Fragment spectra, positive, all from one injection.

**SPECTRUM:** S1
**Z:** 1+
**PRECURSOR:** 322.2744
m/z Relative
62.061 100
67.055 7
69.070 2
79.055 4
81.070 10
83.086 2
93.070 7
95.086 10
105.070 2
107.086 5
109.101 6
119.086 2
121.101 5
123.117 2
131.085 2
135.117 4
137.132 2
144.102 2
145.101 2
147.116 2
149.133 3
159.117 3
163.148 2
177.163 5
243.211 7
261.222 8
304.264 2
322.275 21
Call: Tentatively the lipid NAE 18:3 (C20H35NO2, [M+H]+). (p = 0.98). It comes off at 5.5 min.
Fragment ions: 322.275 precursor | 261.222 C18H29O+ (C2H7NO lost) | 243.211 C18H27+ (C2H9NO2 lost) | 177.163 C13H21+ (C7H15NO2 lost) | 135.117 C10H15+ (C10H21NO2 lost) | 121.101 C9H13+ | 109.101 C8H13+ | 107.086 C8H11+ | 95.086 C7H11+ | 93.070 C7H9+ | 81.070 C6H9+ | 67.055 C5H7+ | 62.061 C2H8NO+

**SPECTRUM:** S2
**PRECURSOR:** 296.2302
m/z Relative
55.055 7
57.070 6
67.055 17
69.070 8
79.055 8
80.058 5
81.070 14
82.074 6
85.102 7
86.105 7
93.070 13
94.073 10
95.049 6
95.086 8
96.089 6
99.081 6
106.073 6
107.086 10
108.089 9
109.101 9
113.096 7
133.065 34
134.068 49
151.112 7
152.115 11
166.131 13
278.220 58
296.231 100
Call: Ion formula C18H31O3+; adduct and structure open. The selected precursor is its M+1 isotope peak. It comes off at 5.6 min.

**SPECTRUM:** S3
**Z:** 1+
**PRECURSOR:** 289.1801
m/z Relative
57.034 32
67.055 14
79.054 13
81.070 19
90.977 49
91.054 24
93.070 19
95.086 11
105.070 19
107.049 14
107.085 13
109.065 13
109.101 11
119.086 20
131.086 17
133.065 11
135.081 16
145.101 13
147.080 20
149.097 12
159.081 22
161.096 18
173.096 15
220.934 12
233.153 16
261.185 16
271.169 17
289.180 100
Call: Ion formula C18H25O3+; adduct and structure open. (p = 0.97). It comes off at 5.3 min.
Fragment ions: 289.180 precursor | 271.169 C18H23O2+ (H2O lost) | 261.185 C17H25O2+ (CO lost) | 233.153 C15H21O2+ (C3H4O lost) | 173.096 C12H13O+ (C6H12O2 lost) | 161.096 C11H13O+ (C7H12O2 lost) | 159.081 C11H11O+ (C7H14O2 lost) | 149.097 C10H13O+ (C8H12O2 lost) | 147.080 C10H11O+ (C8H14O2 lost) | 145.101 C11H13+ (C7H12O3 lost) | 135.081 C9H11O+ (C9H14O2 lost) | 133.065 C9H9O+ (C9H16O2 lost) | 131.086 C10H11+ (C8H14O3 lost) | 119.086 C9H11+ (C9H14O3 lost) | 109.101 C8H13+ (C10H12O3 lost) | 109.065 C7H9O+ (C11H16O2 lost) | 107.085 C8H11+ (C10H14O3 lost) | 107.049 C7H7O+ (C11H18O2 lost) | 105.070 C8H9+ (C10H16O3 lost) | 95.086 C7H11+ (C11H14O3 lost) | 93.070 C7H9+ (C11H16O3 lost) | 91.054 C7H7+ (C11H18O3 lost) | 81.070 C6H9+ | 79.054 C6H7+ | 67.055 C5H7+ | 57.034 C3H5O+

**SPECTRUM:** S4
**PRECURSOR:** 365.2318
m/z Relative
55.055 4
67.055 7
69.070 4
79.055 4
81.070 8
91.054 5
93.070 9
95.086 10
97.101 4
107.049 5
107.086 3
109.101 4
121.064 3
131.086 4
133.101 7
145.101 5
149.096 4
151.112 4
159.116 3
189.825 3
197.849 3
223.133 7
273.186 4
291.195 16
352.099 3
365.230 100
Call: Tentative formulas, best first: C21H33O5+ (83% of fragment height). Under C21H33O5+: fragments: 291.195 C18H27O3+, 223.133 C13H19O3+, 159.116 C12H15+, 151.112 C10H15O+, 149.096 C10H13O+, 145.101 C11H13+, 133.101 C10H13+, 131.086 C10H11+, 121.064 C8H9O+, 109.101 C8H13+, 107.086 C8H11+, 107.049 C7H7O+, 97.101 C7H13+, 95.086 C7H11+, 93.070 C7H9+, 91.054 C7H7+, 81.070 C6H9+, 79.055 C6H7+, 69.070 C5H9+, 67.055 C5H7+, 55.055 C4H7+. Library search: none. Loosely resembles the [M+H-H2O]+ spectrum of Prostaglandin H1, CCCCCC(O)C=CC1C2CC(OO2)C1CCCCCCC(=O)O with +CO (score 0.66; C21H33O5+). It comes off at 5.5 min.

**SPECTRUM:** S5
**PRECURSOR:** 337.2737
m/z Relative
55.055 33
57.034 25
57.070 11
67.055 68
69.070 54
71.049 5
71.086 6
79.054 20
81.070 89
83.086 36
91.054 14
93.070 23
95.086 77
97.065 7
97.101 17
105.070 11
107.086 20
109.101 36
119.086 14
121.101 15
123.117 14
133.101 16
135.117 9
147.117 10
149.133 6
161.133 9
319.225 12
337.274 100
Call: Probably MG 18:2, C21H38O4, as [M+H-H2O]+. (p = 0.70). It comes off at 5.7 min.
Fragment ions: 337.274 precursor | 161.133 C12H17+ (C9H20O3 lost) | 149.133 C11H17+ (C10H20O3 lost) | 147.117 C11H15+ (C10H22O3 lost) | 135.117 C10H15+ | 133.101 C10H13+ | 123.117 C9H15+ | 121.101 C9H13+ | 119.086 C9H11+ | 109.101 C8H13+ | 107.086 C8H11+ | 105.070 C8H9+ | 97.101 C7H13+ | 97.065 C6H9O+ | 95.086 C7H11+ | 93.070 C7H9+ | 91.054 C7H7+ | 83.086 C6H11+ | 81.070 C6H9+ | 79.054 C6H7+ | 71.086 C5H11+ | 71.049 C4H7O+ | 69.070 C5H9+ | 67.055 C5H7+ | 57.070 C4H9+ | 57.034 C3H5O+ | 55.055 C4H7+

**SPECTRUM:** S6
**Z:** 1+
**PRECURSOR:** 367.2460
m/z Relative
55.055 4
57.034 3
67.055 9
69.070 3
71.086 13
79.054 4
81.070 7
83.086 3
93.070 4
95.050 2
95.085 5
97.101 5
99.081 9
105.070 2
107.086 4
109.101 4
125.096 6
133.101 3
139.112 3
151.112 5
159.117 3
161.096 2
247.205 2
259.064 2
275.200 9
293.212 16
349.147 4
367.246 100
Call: C19H36NaO5+; most likely C19H36O5 as [M+Na]+. No structure assigned. This ion alone may not settle the call. (p = 0.72). It comes off at 5.4 min.
Fragment ions: 367.246 precursor | 293.212 C18H29O3+ (CH7NaO2 lost) | 275.200 C18H27O2+ (CH9NaO3 lost) | 247.205 C17H27O+ (C2H9NaO4 lost) | 161.096 C11H13O+ | 159.117 C12H15+ | 151.112 C10H15O+ | 139.112 C9H15O+ | 133.101 C10H13+ | 125.096 C8H13O+ | 109.101 C8H13+ | 107.086 C8H11+ | 105.070 C8H9+ | 99.081 C6H11O+ | 97.101 C7H13+ | 95.085 C7H11+ | 95.050 C6H7O+ | 93.070 C7H9+ | 83.086 C6H11+ | 81.070 C6H9+ | 79.054 C6H7+ | 71.086 C5H11+ | 69.070 C5H9+ | 67.055 C5H7+ | 57.034 C3H5O+ | 55.055 C4H7+

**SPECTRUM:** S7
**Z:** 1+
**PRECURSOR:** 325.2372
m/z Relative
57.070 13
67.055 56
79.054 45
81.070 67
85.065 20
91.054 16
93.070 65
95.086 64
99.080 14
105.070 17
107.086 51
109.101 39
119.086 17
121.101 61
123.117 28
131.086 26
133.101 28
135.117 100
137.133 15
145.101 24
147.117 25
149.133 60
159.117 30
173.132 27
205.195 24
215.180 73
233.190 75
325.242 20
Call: Probably MG 16:3, C19H32O4, as [M+H]+. (p = 0.87). It comes off at 5.5 min.
Fragment ions: 233.190 C16H25O+ (C3H8O3 lost) | 215.180 C16H23+ (C3H10O4 lost) | 205.195 C15H25+ (C4H8O4 lost) | 173.132 C13H17+ (C6H16O4 lost) | 159.117 C12H15+ (C7H18O4 lost) | 149.133 C11H17+ (C8H16O4 lost) | 147.117 C11H15+ (C8H18O4 lost) | 145.101 C11H13+ (C8H20O4 lost) | 137.133 C10H17+ (C9H16O4 lost) | 135.117 C10H15+ (C9H18O4 lost) | 133.101 C10H13+ (C9H20O4 lost) | 131.086 C10H11+ (C9H22O4 lost) | 123.117 C9H15+ | 121.101 C9H13+ | 119.086 C9H11+ | 109.101 C8H13+ | 107.086 C8H11+ | 105.070 C8H9+ | 99.080 C6H11O+ | 95.086 C7H11+ | 93.070 C7H9+ | 91.054 C7H7+ | 85.065 C5H9O+ | 81.070 C6H9+ | 79.054 C6H7+ | 67.055 C5H7+ | 57.070 C4H9+

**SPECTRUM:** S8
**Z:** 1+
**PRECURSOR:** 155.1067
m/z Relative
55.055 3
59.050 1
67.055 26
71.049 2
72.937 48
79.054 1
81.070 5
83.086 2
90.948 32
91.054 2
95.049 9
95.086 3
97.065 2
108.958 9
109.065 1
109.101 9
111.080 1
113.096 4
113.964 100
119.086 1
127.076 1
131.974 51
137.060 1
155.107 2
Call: C9H15O2+; most likely C9H14O2 as [M+H]+. No structure assigned. Much of the strong signal is not assigned to this ion. It comes off at 5.6 min.

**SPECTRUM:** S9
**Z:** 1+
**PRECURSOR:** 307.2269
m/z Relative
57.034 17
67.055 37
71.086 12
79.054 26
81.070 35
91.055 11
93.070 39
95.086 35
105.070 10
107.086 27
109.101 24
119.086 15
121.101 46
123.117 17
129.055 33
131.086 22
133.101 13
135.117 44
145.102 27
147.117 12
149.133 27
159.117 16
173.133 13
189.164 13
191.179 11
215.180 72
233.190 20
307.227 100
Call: Tentatively the lipid MG 16:3 (C19H32O4, [M+H-H2O]+). (p = 0.56). It comes off at 5.5 min.
Fragment ions: 307.227 precursor | 233.190 C16H25O+ (C3H6O2 lost) | 215.180 C16H23+ (C3H8O3 lost) | 191.179 C14H23+ (C5H8O3 lost) | 189.164 C14H21+ (C5H10O3 lost) | 173.133 C13H17+ (C6H14O3 lost) | 159.117 C12H15+ (C7H16O3 lost) | 149.133 C11H17+ (C8H14O3 lost) | 147.117 C11H15+ (C8H16O3 lost) | 145.102 C11H13+ (C8H18O3 lost) | 135.117 C10H15+ (C9H16O3 lost) | 133.101 C10H13+ (C9H18O3 lost) | 131.086 C10H11+ (C9H20O3 lost) | 129.055 C6H9O3+ (C13H22 lost) | 123.117 C9H15+ (C10H16O3 lost) | 121.101 C9H13+ (C10H18O3 lost) | 119.086 C9H11+ (C10H20O3 lost) | 109.101 C8H13+ (C11H18O3 lost) | 107.086 C8H11+ | 105.070 C8H9+ | 95.086 C7H11+ | 93.070 C7H9+ | 91.055 C7H7+ | 81.070 C6H9+ | 79.054 C6H7+ | 71.086 C5H11+ | 67.055 C5H7+ | 57.034 C3H5O+

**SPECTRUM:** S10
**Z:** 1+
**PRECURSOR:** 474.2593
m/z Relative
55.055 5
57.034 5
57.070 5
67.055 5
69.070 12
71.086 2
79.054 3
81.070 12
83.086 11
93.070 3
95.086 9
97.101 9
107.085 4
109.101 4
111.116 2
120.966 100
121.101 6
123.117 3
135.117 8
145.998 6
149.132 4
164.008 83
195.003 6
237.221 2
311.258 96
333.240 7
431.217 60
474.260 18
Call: Ion formula C21H42NNaO7P+; adduct and structure open. (p = 0.99). It comes off at 5.7 min.
Fragment ions: 474.260 precursor | 431.217 C19H37NaO7P+ (C2H5N lost) | 333.240 C19H34NaO3+ (C2H8NO4P lost) | 311.258 C19H35O3+ (C2H7NNaO4P lost) | 195.003 C3H9NaO6P+ | 164.008 C2H8NNaO4P+ | 145.998 C2H6NNaO3P+ | 135.117 C10H15+ | 121.101 C9H13+ | 109.101 C8H13+ | 97.101 C7H13+ | 95.086 C7H11+ | 83.086 C6H11+ | 81.070 C6H9+ | 69.070 C5H9+ | 67.055 C5H7+ | 57.070 C4H9+ | 57.034 C3H5O+ | 55.055 C4H7+

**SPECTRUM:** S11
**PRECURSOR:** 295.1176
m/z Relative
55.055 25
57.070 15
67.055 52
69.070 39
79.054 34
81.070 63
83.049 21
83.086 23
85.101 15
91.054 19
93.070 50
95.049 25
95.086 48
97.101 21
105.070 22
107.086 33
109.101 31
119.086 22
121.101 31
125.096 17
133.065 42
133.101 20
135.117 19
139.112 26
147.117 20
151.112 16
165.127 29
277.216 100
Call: Ion formula C15H19O6+; adduct and structure open. (p = 0.95). It comes off at 5.6 min.
Fragment ions: 165.127 C11H17O+ (C4H2O5 lost) | 151.112 C10H15O+ (C5H4O5 lost) | 147.117 C11H15+ (C4H4O6 lost) | 139.112 C9H15O+ (C6H4O5 lost) | 135.117 C10H15+ (C5H4O6 lost) | 133.101 C10H13+ (C5H6O6 lost) | 133.065 C9H9O+ (C6H10O5 lost) | 125.096 C8H13O+ (C7H6O5 lost) | 121.101 C9H13+ (C6H6O6 lost) | 119.086 C9H11+ (C6H8O6 lost) | 109.101 C8H13+ (C7H6O6 lost) | 107.086 C8H11+ (C7H8O6 lost) | 105.070 C8H9+ (C7H10O6 lost) | 97.101 C7H13+ (C8H6O6 lost) | 95.086 C7H11+ | 95.049 C6H7O+ | 93.070 C7H9+ | 91.054 C7H7+ | 85.101 C6H13+ | 83.086 C6H11+ | 83.049 C5H7O+ | 81.070 C6H9+ | 79.054 C6H7+ | 69.070 C5H9+ | 67.055 C5H7+ | 57.070 C4H9+ | 55.055 C4H7+

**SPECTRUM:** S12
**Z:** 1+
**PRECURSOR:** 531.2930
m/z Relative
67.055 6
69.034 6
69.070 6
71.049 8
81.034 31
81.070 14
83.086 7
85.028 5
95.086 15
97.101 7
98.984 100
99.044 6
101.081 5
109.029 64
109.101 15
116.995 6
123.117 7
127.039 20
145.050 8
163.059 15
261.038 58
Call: Tentative composition C28H44NaO8+. This ion alone may not settle the call. (p = 0.53). It comes off at 5.3 min.
Fragment ions: 261.038 C11H10NaO6+ | 163.059 C6H11O5+ | 145.050 C6H9O4+ | 127.039 C6H7O3+ | 123.117 C9H15+ | 109.101 C8H13+ | 109.029 C6H5O2+ | 99.044 C5H7O2+ | 97.101 C7H13+ | 95.086 C7H11+ | 85.028 C4H5O2+ | 83.086 C6H11+ | 81.070 C6H9+ | 81.034 C5H5O+ | 71.049 C4H7O+ | 69.070 C5H9+ | 69.034 C4H5O+ | 67.055 C5H7+

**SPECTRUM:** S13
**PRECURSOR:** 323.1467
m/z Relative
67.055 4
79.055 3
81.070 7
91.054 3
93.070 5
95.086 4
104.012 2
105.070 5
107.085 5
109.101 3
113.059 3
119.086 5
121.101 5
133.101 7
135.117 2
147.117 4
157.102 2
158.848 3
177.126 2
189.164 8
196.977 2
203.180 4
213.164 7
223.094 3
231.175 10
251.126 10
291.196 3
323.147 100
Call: Tentative composition C15H24NaO6+. (p = 0.76). It comes off at 5.3 min.
Fragment ions: 323.147 precursor | 251.126 C12H20NaO4+ (C3H4O2 lost) | 223.094 C10H16NaO4+ (C5H8O2 lost) | 177.126 C10H18NaO+ (C5H6O5 lost) | 157.102 C12H13+ (C3H11NaO6 lost) | 147.117 C11H15+ (C4H9NaO6 lost) | 135.117 C10H15+ (C5H9NaO6 lost) | 133.101 C10H13+ (C5H11NaO6 lost) | 121.101 C9H13+ | 119.086 C9H11+ | 113.059 C6H9O2+ | 109.101 C8H13+ | 107.085 C8H11+ | 105.070 C8H9+ | 95.086 C7H11+ | 93.070 C7H9+ | 91.054 C7H7+ | 81.070 C6H9+ | 79.055 C6H7+ | 67.055 C5H7+

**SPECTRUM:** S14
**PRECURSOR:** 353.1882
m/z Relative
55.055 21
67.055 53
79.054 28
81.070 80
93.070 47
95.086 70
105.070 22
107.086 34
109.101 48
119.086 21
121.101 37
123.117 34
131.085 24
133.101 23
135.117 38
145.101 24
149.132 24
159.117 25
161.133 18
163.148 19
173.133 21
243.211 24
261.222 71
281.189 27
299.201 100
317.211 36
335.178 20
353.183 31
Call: Mass differences fit H2O to 335.178, HCl to 317.211. Low-mass fragments fit 173.133 C13H17+, 163.148 C12H19+, 161.133 C12H17+, 159.117 C12H15+, 149.132 C11H17+, 145.101 C11H13+, 135.117 C10H15+, 133.101 C10H13+, 131.085 C10H11+, 123.117 C9H15+, 121.101 C9H13+, 119.086 C9H11+, 109.101 C8H13+, 107.086 C8H11+, 105.070 C8H9+, 95.086 C7H11+, 93.070 C7H9+, 81.070 C6H9+, 79.054 C6H7+, 67.055 C5H7+, 55.055 C4H7+. Tentative formulas, best first: C20H30ClO3+ (100% of fragment height). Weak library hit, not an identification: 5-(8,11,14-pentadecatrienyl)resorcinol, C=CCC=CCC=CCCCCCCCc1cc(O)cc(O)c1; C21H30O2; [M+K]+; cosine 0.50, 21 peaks. It comes off at 5.6 min.

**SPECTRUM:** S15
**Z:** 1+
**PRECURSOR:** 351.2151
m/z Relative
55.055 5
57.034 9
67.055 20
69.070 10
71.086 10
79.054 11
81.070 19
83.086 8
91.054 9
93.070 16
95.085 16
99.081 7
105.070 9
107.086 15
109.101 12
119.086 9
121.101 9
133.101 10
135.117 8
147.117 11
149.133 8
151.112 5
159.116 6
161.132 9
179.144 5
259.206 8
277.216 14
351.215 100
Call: C18H32NaO5+; most likely C18H32O5 as [M+Na]+. No structure assigned. Class: Fatty Acyls. This scan alone may not settle the call. (p = 0.89). It comes off at 5.2 min.
Fragment ions: 351.215 precursor | 277.216 C18H29O2+ (H3NaO3 lost) | 259.206 C18H27O+ (H5NaO4 lost) | 179.144 C12H19O+ (C6H13NaO4 lost) | 161.132 C12H17+ (C6H15NaO5 lost) | 159.116 C12H15+ (C6H17NaO5 lost) | 151.112 C10H15O+ | 149.133 C11H17+ | 147.117 C11H15+ | 135.117 C10H15+ | 133.101 C10H13+ | 121.101 C9H13+ | 119.086 C9H11+ | 109.101 C8H13+ | 107.086 C8H11+ | 105.070 C8H9+ | 99.081 C6H11O+ | 95.085 C7H11+ | 93.070 C7H9+ | 91.054 C7H7+ | 83.086 C6H11+ | 81.070 C6H9+ | 79.054 C6H7+ | 71.086 C5H11+ | 69.070 C5H9+ | 67.055 C5H7+ | 57.034 C3H5O+ | 55.055 C4H7+

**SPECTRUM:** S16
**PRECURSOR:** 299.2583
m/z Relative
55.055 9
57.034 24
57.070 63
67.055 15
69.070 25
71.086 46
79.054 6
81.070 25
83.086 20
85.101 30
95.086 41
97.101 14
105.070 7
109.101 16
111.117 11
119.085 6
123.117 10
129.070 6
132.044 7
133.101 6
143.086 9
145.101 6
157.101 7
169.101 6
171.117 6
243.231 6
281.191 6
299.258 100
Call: Probably MG 15:0, C18H36O4, as [M+H-H2O]+. (p = 0.79). It comes off at 5.5 min.
Fragment ions: 299.258 precursor | 145.101 C11H13+ (C7H22O3 lost) | 133.101 C10H13+ (C8H22O3 lost) | 123.117 C9H15+ (C9H20O3 lost) | 119.085 C9H11+ (C9H24O3 lost) | 111.117 C8H15+ (C10H20O3 lost) | 109.101 C8H13+ (C10H22O3 lost) | 105.070 C8H9+ (C10H26O3 lost) | 97.101 C7H13+ | 95.086 C7H11+ | 85.101 C6H13+ | 83.086 C6H11+ | 81.070 C6H9+ | 79.054 C6H7+ | 71.086 C5H11+ | 69.070 C5H9+ | 67.055 C5H7+ | 57.070 C4H9+ | 57.034 C3H5O+ | 55.055 C4H7+

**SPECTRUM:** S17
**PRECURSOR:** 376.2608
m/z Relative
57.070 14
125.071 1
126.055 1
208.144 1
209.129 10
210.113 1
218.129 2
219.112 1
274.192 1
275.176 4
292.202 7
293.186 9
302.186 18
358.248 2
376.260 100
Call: [M+H]+ of C21H33N3O3, probably CC(C)(C)C(=O)Nc1cc(NC(=O)C(C)(C)C)cc(NC(=O)C(C)(C)C)c1. (p = 0.75). It comes off at 5.3 min.
Fragment ions: 376.260 precursor | 358.248 C21H32N3O2+ (H2O lost) | 302.186 C17H24N3O2+ (C4H10O lost) | 293.186 C16H25N2O3+ (C5H9N lost) | 292.202 C16H26N3O2+ (piece *Nc1cc(NC(=O)C(C)(C)C)cc(NC(=O)C(C)(C)C)c1) | 275.176 C16H23N2O2+ (piece *c1cc(NC(=O)C(C)(C)C)cc(NC(=O)C(C)(C)C)c1) | 219.112 C12H15N2O2+ (C9H19NO lost) | 218.129 C12H16N3O+ (C9H18O2 lost) | 210.113 C11H16NO3+ (C10H18N2 lost) | 209.129 C11H17N2O2+ (C10H17NO lost) | 208.144 C11H18N3O+ (C10H16O2 lost) | 126.055 C6H8NO2+ | 57.070 C4H9+ (piece *C(C)(C)C)
Structure candidates for C21H33N3O3 [M+H]+, most likely first: CC(C)(C)C(=O)Nc1cc(NC(=O)C(C)(C)C)cc(NC(=O)C(C)(C)C)c1 (75%) | none of these (25%)

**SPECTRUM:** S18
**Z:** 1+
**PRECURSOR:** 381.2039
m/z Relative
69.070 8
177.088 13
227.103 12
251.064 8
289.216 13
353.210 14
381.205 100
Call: Tentative composition C22H30NaO4+. (p = 0.88). It comes off at 5.7 min.
Fragment ions: 381.205 precursor | 353.210 C21H30NaO3+ (CO lost) | 289.216 C19H29O2+ (C3HNaO2 lost) | 177.088 C9H14NaO2+ | 69.070 C5H9+
Structure candidates for C22H30O4 [M+Na]+, most likely first: COc1cccc(CCCC(=O)CCC2(CC(C)C)C(=O)CCC2=O)c1 (16%) | CCCC1(CCC(=O)CCCc2cccc(OC)c2)C(=O)CCCC1=O (8%) | CCCCC1(CCC(=O)CCCc2cccc(OC)c2)C(=O)CCC1=O (4%) | none of these (72%)

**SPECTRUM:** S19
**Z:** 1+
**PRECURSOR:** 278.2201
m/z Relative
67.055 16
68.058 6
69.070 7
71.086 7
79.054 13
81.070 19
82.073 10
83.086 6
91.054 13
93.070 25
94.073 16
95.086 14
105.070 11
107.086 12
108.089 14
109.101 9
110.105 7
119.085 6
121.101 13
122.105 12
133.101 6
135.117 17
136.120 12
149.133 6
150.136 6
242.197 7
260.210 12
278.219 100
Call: Tentatively the lipid FA 18:3;O (C18H30O3, [M+H-H2O]+). The selected precursor is its M+1 isotope peak. (p = 0.61). It comes off at 5.5 min.

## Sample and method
Source given for the study: environmental samples
Acquired on: Q Exactive
Preparation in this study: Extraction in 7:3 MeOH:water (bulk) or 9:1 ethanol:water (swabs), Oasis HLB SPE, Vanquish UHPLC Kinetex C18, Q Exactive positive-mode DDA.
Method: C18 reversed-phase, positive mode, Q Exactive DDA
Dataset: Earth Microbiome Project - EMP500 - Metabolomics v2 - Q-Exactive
